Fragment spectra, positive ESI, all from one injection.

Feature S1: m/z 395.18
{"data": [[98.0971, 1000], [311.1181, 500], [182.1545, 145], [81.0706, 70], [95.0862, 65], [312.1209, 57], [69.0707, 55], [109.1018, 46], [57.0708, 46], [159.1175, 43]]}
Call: Fragments with one fitting formula: 98.0971 C6H12N+, 95.0862 C7H11+, 81.0706 C6H9+. Formula: undetermined. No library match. Retention time: 7.9 min.

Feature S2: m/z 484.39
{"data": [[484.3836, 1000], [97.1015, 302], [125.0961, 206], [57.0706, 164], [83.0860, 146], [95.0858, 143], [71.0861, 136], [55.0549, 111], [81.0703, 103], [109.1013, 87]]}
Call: Fragments with one fitting formula: 125.0961 C8H13O+, 109.1013 C8H13+, 97.1015 C7H13+, 95.0858 C7H11+, 83.0860 C6H11+, 81.0703 C6H9+, 71.0861 C5H11+, 57.0706 C4H9+, 55.0549 C4H7+. Formula: undetermined. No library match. Retention time: 7.9 min.

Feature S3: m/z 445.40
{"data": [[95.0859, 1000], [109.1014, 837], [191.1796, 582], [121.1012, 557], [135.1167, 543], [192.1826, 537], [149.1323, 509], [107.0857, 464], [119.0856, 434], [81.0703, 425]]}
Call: Fragments with one fitting formula: 149.1323 C11H17+, 119.0856 C9H11+, 109.1014 C8H13+, 107.0857 C8H11+, 95.0859 C7H11+, 81.0703 C6H9+. Formula: undetermined. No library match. Retention time: 7.9 min.

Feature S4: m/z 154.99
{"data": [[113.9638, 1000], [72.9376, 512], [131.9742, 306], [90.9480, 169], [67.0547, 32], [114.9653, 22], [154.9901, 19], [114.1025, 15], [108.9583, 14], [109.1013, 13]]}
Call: Likely inorganic or metal-containing ion. Retention time: 7.9 min.

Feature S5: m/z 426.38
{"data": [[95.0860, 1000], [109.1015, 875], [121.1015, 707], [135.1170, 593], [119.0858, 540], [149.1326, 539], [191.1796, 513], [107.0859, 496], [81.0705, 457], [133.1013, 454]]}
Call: Fragments with one fitting formula: 149.1326 C11H17+, 119.0858 C9H11+, 109.1015 C8H13+, 107.0859 C8H11+, 95.0860 C7H11+, 81.0705 C6H9+. Formula: undetermined. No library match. Retention time: 7.9 min.

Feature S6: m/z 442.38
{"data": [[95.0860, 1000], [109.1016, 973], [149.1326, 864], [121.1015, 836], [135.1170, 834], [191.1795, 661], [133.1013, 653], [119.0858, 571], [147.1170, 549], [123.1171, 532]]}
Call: Fragments with one fitting formula: 149.1326 C11H17+, 147.1170 C11H15+, 123.1171 C9H15+, 119.0858 C9H11+, 109.1016 C8H13+, 95.0860 C7H11+. Formula: undetermined. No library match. Retention time: 7.9 min.

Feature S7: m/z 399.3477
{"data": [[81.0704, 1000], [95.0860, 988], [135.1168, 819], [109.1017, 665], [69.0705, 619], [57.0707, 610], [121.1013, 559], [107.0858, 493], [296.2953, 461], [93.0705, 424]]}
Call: Fragments with one fitting formula: 109.1017 C8H13+, 107.0858 C8H11+, 95.0860 C7H11+, 93.0705 C7H9+, 81.0704 C6H9+, 69.0705 C5H9+. Formula: undetermined. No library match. Retention time: 7.9 min.

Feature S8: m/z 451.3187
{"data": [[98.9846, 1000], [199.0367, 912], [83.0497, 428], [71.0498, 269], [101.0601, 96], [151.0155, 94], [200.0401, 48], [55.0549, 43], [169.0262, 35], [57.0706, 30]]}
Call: Fragments with one fitting formula: 101.0601 C5H9O2+, 83.0497 C5H7O+, 71.0498 C4H7O+. Formula: undetermined. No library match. Retention time: 7.9 min.

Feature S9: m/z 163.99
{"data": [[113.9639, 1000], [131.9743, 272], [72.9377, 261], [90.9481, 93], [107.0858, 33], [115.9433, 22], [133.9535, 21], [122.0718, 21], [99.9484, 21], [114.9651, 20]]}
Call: Likely inorganic or metal-containing ion. Retention time: 7.9 min.

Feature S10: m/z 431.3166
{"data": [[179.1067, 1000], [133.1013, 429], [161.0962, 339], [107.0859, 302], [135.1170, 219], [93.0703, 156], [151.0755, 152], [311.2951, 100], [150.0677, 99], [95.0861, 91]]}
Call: Fragments with one fitting formula: 107.0859 C8H11+, 95.0861 C7H11+, 93.0703 C7H9+. Formula: undetermined. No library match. Retention time: 7.9 min.

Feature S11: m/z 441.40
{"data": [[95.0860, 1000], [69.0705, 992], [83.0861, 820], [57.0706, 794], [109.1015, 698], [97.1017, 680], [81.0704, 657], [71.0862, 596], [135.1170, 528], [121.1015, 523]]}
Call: Fragments with one fitting formula: 109.1015 C8H13+, 97.1017 C7H13+, 95.0860 C7H11+, 83.0861 C6H11+, 81.0704 C6H9+, 71.0862 C5H11+, 69.0705 C5H9+, 57.0706 C4H9+. Formula: undetermined. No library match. Retention time: 7.9 min.

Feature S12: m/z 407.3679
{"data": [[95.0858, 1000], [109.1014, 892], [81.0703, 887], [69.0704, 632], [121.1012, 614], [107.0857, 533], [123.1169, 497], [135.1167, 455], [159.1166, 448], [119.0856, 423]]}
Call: Fragments with one fitting formula: 159.1166 C12H15+, 123.1169 C9H15+, 119.0856 C9H11+, 109.1014 C8H13+, 107.0857 C8H11+, 95.0858 C7H11+, 81.0703 C6H9+, 69.0704 C5H9+. Formula: undetermined. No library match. Retention time: 8.0 min.

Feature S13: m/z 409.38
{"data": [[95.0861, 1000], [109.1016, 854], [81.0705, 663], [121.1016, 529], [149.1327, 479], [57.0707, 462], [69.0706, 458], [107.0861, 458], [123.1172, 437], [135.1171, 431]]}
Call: Fragments with one fitting formula: 149.1327 C11H17+, 123.1172 C9H15+, 109.1016 C8H13+, 107.0861 C8H11+, 95.0861 C7H11+, 81.0705 C6H9+, 69.0706 C5H9+. Formula: undetermined. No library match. Retention time: 8.0 min.

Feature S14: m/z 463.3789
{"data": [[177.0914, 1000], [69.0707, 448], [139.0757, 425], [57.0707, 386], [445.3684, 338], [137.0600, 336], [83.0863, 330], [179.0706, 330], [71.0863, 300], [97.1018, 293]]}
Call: Fragments with one fitting formula: 97.1018 C7H13+, 83.0863 C6H11+, 71.0863 C5H11+. Formula: undetermined. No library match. Retention time: 8.0 min.

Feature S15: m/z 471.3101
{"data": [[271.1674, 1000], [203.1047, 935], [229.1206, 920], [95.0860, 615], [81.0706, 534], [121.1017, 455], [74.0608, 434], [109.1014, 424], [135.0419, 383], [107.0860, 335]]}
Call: Fragments with one fitting formula: 109.1014 C8H13+, 107.0860 C8H11+, 95.0860 C7H11+, 81.0706 C6H9+, 74.0608 C3H8NO+. Formula: undetermined. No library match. Retention time: 8.0 min.

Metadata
Organism: Euphorbiaceae
Acquired on: Q-Exactive Plus
Preparation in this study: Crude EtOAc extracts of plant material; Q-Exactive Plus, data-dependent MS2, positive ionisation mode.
Setting: New Caledonia
Method: Q-Exactive Plus, ddMS2, positive mode
Material: plant crude extract
Extract: ethyl acetate
Study: New Caledonian Euphorbiaceae part1
Repository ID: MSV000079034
